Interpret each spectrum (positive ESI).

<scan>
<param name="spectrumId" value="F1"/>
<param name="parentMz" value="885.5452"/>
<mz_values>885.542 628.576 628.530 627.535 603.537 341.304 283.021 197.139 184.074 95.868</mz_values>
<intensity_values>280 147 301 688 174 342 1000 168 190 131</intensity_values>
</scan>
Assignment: Tentatively the lipid PI 36:2 (C45H83O13P, [M+Na]+). Confidence 0.57. It comes off at 790 s.
Assigned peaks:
  341.304 C21H41O3+
  603.537 C39H71O4+
  885.542 C45H83NaO13P+ precursor

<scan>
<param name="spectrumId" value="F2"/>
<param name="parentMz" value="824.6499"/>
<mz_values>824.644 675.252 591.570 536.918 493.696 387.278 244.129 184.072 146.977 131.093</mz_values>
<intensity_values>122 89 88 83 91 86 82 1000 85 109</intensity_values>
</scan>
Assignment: Likely the lipid PC O-40:4 (C48H90NO7P, [M+H]+). Confidence 0.74. It comes off at 770 s.
Assigned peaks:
  184.072 C5H15NO4P+
  244.129 C8H23NO5P+
  591.570 C39H75O3+
  824.644 C48H91NO7P+ precursor

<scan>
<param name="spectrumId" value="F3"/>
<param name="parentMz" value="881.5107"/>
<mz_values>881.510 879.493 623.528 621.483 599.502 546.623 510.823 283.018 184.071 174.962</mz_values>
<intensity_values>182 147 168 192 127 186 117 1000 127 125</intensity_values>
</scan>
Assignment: C45H79NaO13P+; most likely C45H79O13P as [M+Na]+. No structure assigned. Confidence 0.74. It comes off at 816 s.

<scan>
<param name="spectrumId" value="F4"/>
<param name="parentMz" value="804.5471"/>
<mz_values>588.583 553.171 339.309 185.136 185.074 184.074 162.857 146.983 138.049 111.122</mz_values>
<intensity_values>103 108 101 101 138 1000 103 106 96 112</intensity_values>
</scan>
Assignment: Likely the lipid PC 38:7 (C46H78NO8P, [M+H]+). This scan alone may not settle the call. Confidence 0.77. It comes off at 788 s.
Assigned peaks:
  146.983 C4H4O4P+
  184.074 C12H10NO+

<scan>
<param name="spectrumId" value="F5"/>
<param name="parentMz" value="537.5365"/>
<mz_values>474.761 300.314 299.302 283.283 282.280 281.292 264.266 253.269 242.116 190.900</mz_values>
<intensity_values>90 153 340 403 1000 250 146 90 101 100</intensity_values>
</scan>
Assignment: C34H69N2O2+; most likely C34H68N2O2 as [M+H]+. No structure assigned. This scan alone may not settle the call. Confidence 0.71. It comes off at 839 s.
Structure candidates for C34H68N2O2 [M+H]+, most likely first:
  0.25 N-[2-(hexadecanoylamino)ethyl]hexadecanamide, CCCCCCCCCCCCCCCC(=O)NCCNC(=O)CCCCCCCCCCCCCCC
  0.03 2-hexyl-N-[2-(2-hexyldecanoylamino)ethyl]decanamide, CCCCCCCCC(CCCCCC)C(=O)NCCNC(=O)C(CCCCCC)CCCCCCCC
  0.72 other
Assigned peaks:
  264.266 C18H34N+
  281.292 C18H37N2+
  282.280 C18H36NO+

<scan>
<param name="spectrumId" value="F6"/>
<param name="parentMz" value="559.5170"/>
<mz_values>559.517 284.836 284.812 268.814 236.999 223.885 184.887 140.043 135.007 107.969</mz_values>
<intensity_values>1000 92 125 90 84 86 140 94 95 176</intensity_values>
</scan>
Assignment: Ion formula probably C34H68N2NaO2+. This ion alone may not settle the call. It comes off at 840 s.

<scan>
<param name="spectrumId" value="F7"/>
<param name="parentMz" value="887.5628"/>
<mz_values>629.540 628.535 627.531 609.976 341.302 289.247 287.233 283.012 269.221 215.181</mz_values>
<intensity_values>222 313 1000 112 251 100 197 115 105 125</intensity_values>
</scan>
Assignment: C47H84O13P+; most likely C47H83O13P as [M+H]+. No structure assigned. Confidence 0.74. It comes off at 710 s.
Assigned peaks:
  283.012 C15H8O4P+
  341.302 C21H41O3+
  627.531 C41H71O4+

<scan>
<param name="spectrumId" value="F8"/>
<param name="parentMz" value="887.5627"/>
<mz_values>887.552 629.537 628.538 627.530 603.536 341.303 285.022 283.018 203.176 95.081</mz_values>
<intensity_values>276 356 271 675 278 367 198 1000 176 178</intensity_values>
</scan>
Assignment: Ion formula probably C47H84O13P+. It comes off at 779 s.

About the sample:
Source: Mus musculus
MS platform: maXis
Preparation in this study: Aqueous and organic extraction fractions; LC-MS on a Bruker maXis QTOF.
Extract: aqueous
Data set: Mouse dataset
Tags: Mouse
